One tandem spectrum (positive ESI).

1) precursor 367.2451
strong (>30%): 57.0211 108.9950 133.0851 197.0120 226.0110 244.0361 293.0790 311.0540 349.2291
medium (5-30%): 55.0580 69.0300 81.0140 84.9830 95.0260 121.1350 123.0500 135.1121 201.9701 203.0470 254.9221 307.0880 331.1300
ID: Unassigned. Retention 14.1 min.

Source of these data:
Species: Homo sapiens
Mass spectrometer: Orbitrap Eclipse
Study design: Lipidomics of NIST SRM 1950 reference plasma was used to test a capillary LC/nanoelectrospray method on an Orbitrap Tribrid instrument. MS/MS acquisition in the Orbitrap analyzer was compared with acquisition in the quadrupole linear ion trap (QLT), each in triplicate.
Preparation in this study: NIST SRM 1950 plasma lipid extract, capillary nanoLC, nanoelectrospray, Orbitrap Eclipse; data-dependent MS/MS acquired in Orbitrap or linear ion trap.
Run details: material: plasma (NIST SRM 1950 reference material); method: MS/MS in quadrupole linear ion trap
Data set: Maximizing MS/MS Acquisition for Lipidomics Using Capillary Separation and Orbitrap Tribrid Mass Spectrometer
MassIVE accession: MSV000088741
